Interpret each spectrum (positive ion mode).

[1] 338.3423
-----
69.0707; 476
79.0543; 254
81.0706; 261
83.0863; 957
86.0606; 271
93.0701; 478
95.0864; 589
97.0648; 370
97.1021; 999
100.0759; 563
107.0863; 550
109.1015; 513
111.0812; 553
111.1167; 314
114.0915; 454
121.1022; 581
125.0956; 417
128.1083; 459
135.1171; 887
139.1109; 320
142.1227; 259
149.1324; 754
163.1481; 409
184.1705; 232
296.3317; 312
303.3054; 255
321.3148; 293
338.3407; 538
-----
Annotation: Ion C22H44NO+, likely [M+H]+ of C22H43NO; structure open. Class: Fatty Acyls. Observed at 9.6 min.
Peak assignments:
- 69.0707 C5H9+
- 79.0543 C6H7+
- 81.0706 C6H9+
- 83.0863 C6H11+
- 86.0606 C4H8NO+
- 93.0701 C7H9+
- 95.0864 C7H11+
- 97.0648 C6H9O+
- 97.1021 C7H13+
- 100.0759 C5H10NO+
- 107.0863 C8H11+
- 109.1015 C8H13+
- 111.0812 C7H11O+
- 111.1167 C8H15+
- 114.0915 C6H12NO+
- 121.1022 C9H13+
- 125.0956 C8H13O+
- 128.1083 C7H14NO+
- 135.1171 C10H15+
- 139.1109 C9H15O+ loss of C13H29N
- 142.1227 C8H16NO+ loss of C14H28
- 149.1324 C11H17+ loss of C11H27NO
- 163.1481 C12H19+ loss of C10H25NO
- 184.1705 C11H22NO+ loss of C11H22
- 296.3317 C20H42N+ loss of C2H2O
- 303.3054 C22H39+ loss of H2O + NH3
- 321.3148 C22H41O+ loss of NH3
- 338.3407 precursor

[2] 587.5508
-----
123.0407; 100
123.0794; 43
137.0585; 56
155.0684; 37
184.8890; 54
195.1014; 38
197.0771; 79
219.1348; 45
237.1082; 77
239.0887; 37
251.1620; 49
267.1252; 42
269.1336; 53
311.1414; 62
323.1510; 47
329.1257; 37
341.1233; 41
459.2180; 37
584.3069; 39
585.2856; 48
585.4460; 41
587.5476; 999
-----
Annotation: Ion formula probably C36H72N2NaO2+. This ion alone may not settle the call. Observed at 9.0 min.

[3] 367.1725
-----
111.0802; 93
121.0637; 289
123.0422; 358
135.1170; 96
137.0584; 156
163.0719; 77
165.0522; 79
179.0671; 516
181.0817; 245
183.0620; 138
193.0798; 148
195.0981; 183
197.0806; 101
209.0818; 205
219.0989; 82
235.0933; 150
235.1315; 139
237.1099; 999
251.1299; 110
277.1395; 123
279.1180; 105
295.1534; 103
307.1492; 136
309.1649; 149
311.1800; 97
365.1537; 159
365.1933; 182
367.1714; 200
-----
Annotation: Ion C17H28NaO7+, likely [M+Na]+ of C17H28O7; structure open. A better scan would help confirm this. Observed at 9.9 min.
Peak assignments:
- 111.0802 C7H11O+
- 135.1170 C10H15+
- 163.0719 C8H12NaO2+
- 165.0522 C7H10NaO3+
- 183.0620 C7H12NaO4+ loss of C10H16O3
- 197.0806 C10H13O4+ loss of C7H15NaO3
- 219.0989 C11H16NaO3+ loss of C6H12O4
- 235.0933 C11H16NaO4+ loss of C6H12O3
- 251.1299 C14H19O4+ loss of C3H9NaO3
- 277.1395 C14H22NaO4+ loss of C3H6O3
- 367.1714 precursor

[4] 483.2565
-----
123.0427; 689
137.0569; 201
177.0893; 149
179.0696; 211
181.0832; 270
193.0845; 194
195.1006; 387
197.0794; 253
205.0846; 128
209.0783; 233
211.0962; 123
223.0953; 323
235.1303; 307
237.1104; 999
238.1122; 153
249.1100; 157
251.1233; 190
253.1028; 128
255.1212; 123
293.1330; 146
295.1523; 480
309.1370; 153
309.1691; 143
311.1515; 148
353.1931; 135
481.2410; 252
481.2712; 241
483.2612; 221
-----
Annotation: Ion formula probably C23H40NaO9+. A better scan would help confirm this. Observed at 10.3 min.
Peak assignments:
- 177.0893 C9H14NaO2+
- 211.0962 C11H15O4+
- 249.1100 C12H18NaO4+
- 311.1515 C16H23O6+ loss of C7H17NaO3
- 353.1931 C17H30NaO6+ loss of C6H10O3
- 483.2612 precursor

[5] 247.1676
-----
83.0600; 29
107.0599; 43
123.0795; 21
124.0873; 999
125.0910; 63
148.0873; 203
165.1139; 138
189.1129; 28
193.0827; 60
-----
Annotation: Ion formula probably C12H19N6+. Observed at 10.6 min.
Peak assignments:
- 107.0599 C6H7N2+ loss of C6H12N4
- 124.0873 C6H10N3+ loss of C6H9N3
- 148.0873 C8H10N3+ loss of C4H9N3
- 165.1139 C8H13N4+ loss of C4H6N2

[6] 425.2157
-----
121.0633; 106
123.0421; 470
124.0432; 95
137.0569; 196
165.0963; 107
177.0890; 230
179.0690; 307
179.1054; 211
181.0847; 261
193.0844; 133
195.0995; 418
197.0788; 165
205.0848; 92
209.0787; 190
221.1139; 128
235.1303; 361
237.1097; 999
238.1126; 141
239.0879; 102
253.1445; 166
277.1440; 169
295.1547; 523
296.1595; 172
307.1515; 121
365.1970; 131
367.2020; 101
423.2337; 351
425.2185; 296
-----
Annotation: Ion C20H34NaO8+, likely [M+Na]+ of C20H34O8; structure open. Observed at 9.9 min.
Peak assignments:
- 121.0633 C6H10NaO+
- 177.0890 C9H14NaO2+
- 197.0788 C8H14NaO4+
- 221.1139 C11H18NaO3+
- 239.0879 C10H16NaO5+ loss of C10H18O3
- 253.1445 C14H21O4+ loss of C6H13NaO4
- 295.1547 C16H23O5+ loss of C4H11NaO3
- 307.1515 C15H24NaO5+ loss of C5H10O3
- 365.1970 C20H29O6+ loss of H5NaO2
- 425.2185 precursor

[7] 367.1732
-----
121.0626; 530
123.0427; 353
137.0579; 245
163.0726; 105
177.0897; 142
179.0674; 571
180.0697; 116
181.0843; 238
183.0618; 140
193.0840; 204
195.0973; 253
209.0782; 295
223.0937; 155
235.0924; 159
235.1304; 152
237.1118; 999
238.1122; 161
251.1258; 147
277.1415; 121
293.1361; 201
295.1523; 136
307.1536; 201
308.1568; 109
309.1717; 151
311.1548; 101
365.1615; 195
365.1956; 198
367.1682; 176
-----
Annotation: Ion C17H28NaO7+, likely [M+Na]+ of C17H28O7; structure open. A better scan would help confirm this. Observed at 10.4 min.
Peak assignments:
- 121.0626 C6H10NaO+
- 163.0726 C8H12NaO2+
- 183.0618 C7H12NaO4+ loss of C10H16O3
- 223.0937 C10H16NaO4+ loss of C7H12O3
- 235.0924 C11H16NaO4+ loss of C6H12O3
- 251.1258 C12H20NaO4+ loss of C5H8O3
- 293.1361 C14H22NaO5+ loss of C3H6O2
- 309.1717 C17H25O5+ loss of H3NaO2

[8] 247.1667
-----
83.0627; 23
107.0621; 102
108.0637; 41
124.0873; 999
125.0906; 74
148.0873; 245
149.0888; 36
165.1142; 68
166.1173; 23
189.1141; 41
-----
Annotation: Ion formula probably C12H19N6+. Observed at 9.5 min.
Peak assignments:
- 124.0873 C6H10N3+ loss of C6H9N3
- 148.0873 C8H10N3+ loss of C4H9N3
- 165.1142 C8H13N4+ loss of C4H6N2
- 189.1141 C10H13N4+ loss of C2H6N2

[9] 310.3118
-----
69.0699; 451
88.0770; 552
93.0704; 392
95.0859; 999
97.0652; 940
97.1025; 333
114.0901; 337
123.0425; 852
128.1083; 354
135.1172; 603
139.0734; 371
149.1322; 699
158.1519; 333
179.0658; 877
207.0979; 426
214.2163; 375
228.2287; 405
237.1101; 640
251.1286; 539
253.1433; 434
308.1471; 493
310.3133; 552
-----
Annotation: Ion formula probably C20H40NO+. A better scan would help confirm this. Observed at 9.2 min.
Peak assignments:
- 69.0699 C5H9+
- 88.0770 C4H10NO+
- 93.0704 C7H9+
- 95.0859 C7H11+
- 97.0652 C6H9O+
- 97.1025 C7H13+
- 114.0901 C6H12NO+ loss of C14H28
- 128.1083 C7H14NO+ loss of C13H26
- 135.1172 C10H15+ loss of C10H25NO
- 149.1322 C11H17+ loss of C9H23NO
- 214.2163 C13H28NO+ loss of C7H12
- 310.3133 precursor

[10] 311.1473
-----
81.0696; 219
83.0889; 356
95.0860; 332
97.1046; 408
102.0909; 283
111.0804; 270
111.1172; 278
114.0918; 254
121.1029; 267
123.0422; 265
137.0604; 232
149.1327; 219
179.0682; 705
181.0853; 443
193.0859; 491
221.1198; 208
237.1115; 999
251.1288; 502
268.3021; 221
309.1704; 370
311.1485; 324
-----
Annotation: Ion formula probably C16H23O6+. A better scan would help confirm this. Observed at 9.2 min.
Peak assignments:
- 81.0696 C6H9+
- 95.0860 C7H11+
- 111.0804 C7H11O+
- 111.1172 C8H15+
- 149.1327 C11H17+ loss of C5H6O6
- 251.1288 C14H19O4+ loss of C2H4O2
- 311.1485 precursor

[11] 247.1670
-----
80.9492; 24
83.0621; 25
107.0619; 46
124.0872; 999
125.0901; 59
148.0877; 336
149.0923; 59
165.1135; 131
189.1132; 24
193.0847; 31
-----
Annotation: Ion formula probably C12H19N6+. Observed at 10.1 min.
Peak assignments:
- 124.0872 C6H10N3+ loss of C6H9N3
- 148.0877 C8H10N3+ loss of C4H9N3
- 165.1135 C8H13N4+ loss of C4H6N2

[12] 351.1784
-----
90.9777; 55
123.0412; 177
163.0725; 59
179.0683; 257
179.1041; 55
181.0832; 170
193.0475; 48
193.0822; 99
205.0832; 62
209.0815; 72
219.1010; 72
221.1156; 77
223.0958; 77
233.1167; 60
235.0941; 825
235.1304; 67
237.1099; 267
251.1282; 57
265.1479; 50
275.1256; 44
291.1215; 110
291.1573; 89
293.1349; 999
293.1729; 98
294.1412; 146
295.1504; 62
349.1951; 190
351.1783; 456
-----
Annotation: Ion C17H28NaO6+, likely [M+Na]+ of C17H28O6; structure open. Observed at 10.6 min.
Peak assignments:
- 163.0725 C8H12NaO2+ loss of C9H16O4
- 179.1041 C9H16NaO2+ loss of C8H12O4
- 193.0475 C8H10NaO4+ loss of C9H18O2
- 205.0832 C10H14NaO3+ loss of C7H14O3
- 219.1010 C11H16NaO3+ loss of C6H12O3
- 235.0941 C11H16NaO4+ loss of C6H12O2
- 251.1282 C14H19O4+ loss of C3H9NaO2
- 275.1256 C14H20NaO4+ loss of C3H8O2
- 291.1215 C14H20NaO5+ loss of C3H8O
- 291.1573 C15H24NaO4+ loss of C2H4O2
- 293.1349 C14H22NaO5+ loss of C3H6O
- 295.1504 C14H24NaO5+ loss of C3H4O
- 351.1783 precursor

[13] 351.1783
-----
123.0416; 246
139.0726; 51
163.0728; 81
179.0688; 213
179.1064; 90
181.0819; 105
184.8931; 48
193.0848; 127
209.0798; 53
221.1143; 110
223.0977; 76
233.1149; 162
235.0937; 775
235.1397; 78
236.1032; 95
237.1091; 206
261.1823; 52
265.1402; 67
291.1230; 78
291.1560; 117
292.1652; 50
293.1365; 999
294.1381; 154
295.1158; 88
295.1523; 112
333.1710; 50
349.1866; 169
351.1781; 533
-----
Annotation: Ion C17H28NaO6+, likely [M+Na]+ of C17H28O6; structure open. Observed at 10.1 min.
Peak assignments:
- 139.0726 C6H12NaO2+
- 163.0728 C8H12NaO2+ loss of C9H16O4
- 179.1064 C11H15O2+ loss of C6H13NaO4
- 221.1143 C11H18NaO3+ loss of C6H10O3
- 223.0977 C12H15O4+ loss of C5H13NaO2
- 233.1149 C12H18NaO3+ loss of C5H10O3
- 235.0937 C11H16NaO4+ loss of C6H12O2
- 261.1823 C15H26NaO2+ loss of C2H2O4
- 265.1402 C13H22NaO4+ loss of C4H6O2
- 291.1560 C15H24NaO4+ loss of C2H4O2
- 295.1158 C13H20NaO6+ loss of C4H8
- 351.1781 precursor

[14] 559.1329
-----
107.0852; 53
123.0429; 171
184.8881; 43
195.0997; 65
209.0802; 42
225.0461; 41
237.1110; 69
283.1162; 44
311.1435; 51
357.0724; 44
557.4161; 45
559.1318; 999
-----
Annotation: Ranked ion formulas (unconfirmed): C24H33BrKN4O4+, score 0.27. Observed at 8.3 min.

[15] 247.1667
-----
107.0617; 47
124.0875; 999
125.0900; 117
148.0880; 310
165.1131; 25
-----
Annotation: Ion formula probably C12H19N6+. Observed at 9.0 min.
Peak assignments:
- 107.0617 C6H7N2+ loss of C6H12N4
- 124.0875 C6H10N3+ loss of C6H9N3
- 148.0880 C8H10N3+ loss of C4H9N3

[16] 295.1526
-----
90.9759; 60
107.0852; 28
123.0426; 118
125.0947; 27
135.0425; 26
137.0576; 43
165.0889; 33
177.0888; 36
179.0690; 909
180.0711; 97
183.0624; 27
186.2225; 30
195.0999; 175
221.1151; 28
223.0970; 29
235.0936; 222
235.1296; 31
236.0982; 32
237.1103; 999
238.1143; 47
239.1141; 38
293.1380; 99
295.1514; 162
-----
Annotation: Ion formula probably C14H24NaO5+. Observed at 10.5 min.
Structure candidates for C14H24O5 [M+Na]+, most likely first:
- 1,2-bis[(4S)-2,2-dimethyl-1,3-dioxolan-4-yl]but-3-en-2-ol, C=CC(O)(CC1COC(C)(C)O1)C1COC(C)(C)O1, p=16%
- something else, p=84%
Peak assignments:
- 235.0936 C11H16NaO4+ loss of C3H8O
- 295.1514 precursor

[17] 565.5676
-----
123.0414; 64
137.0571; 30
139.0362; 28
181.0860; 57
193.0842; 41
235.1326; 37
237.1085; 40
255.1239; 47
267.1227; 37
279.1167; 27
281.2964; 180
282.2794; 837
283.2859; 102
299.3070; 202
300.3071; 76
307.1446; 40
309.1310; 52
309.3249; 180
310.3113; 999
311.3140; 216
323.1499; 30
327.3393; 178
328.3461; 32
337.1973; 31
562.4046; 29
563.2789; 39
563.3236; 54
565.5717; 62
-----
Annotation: Likely N-[2-(hexadecanoylamino)ethyl]octadecanamide, CCCCCCCCCCCCCCCCCC(=O)NCCNC(=O)CCCCCCCCCCCCCCC or a close isomer (C36H72N2O2, [M+H]+). Observed at 9.2 min.
Structure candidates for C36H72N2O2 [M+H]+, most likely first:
- N-[2-(hexadecanoylamino)ethyl]octadecanamide, CCCCCCCCCCCCCCCCCC(=O)NCCNC(=O)CCCCCCCCCCCCCCC, p=71%
- something else, p=29%
Peak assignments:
- 281.2964 C18H37N2+
- 282.2794 C18H36NO+
- 299.3070 C18H39N2O+
- 309.3249 C20H41N2+
- 310.3113 C20H40NO+
- 327.3393 C20H43N2O+
- 565.5717 precursor

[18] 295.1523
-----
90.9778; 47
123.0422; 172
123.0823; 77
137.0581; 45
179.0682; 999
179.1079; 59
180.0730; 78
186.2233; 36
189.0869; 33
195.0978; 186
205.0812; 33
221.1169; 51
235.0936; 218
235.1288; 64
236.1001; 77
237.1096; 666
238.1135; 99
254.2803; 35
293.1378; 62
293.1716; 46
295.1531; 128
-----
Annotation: Ion formula probably C14H24NaO5+. Observed at 10.1 min.
Structure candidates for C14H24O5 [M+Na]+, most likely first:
- 1,2-bis[(4S)-2,2-dimethyl-1,3-dioxolan-4-yl]but-3-en-2-ol, C=CC(O)(CC1COC(C)(C)O1)C1COC(C)(C)O1, p=16%
- something else, p=84%
Peak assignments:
- 179.1079 C11H15O2+ loss of C3H9NaO3
- 221.1169 C13H17O3+ loss of CH7NaO2
- 235.0936 C11H16NaO4+ loss of C3H8O
- 295.1531 precursor

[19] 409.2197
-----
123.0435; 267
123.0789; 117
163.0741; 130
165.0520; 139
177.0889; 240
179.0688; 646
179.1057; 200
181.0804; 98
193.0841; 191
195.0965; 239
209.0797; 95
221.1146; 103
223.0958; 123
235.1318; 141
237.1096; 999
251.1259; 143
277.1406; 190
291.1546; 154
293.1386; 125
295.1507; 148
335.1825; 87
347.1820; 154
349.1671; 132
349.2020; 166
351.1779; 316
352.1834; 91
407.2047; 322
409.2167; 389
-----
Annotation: Ion formula probably C20H34NaO7+. This spectrum alone may not be enough to confirm it. Observed at 10.5 min.
Peak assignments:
- 123.0789 C6H12NaO+
- 163.0741 C8H12NaO2+
- 165.0520 C7H10NaO3+
- 177.0889 C9H14NaO2+
- 221.1146 C11H18NaO3+ loss of C9H16O4
- 251.1259 C12H20NaO4+ loss of C8H14O3
- 277.1406 C14H22NaO4+ loss of C6H12O3
- 291.1546 C15H24NaO4+ loss of C5H10O3
- 295.1507 C14H24NaO5+ loss of C6H10O2
- 335.1825 C17H28NaO5+ loss of C3H6O2
- 347.1820 C18H28NaO5+ loss of C2H6O2
- 349.2020 C20H29O5+ loss of H5NaO2
- 409.2167 precursor

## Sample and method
Instrument: maXis
Study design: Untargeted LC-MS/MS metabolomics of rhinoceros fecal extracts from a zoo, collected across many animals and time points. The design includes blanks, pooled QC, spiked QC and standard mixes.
This injection: method: C18 UHPLC, Bruker maXis QTOF, positive mode; run type: blank
Data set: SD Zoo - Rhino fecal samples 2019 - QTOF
Tags: rhino, transition, fecal metabolome
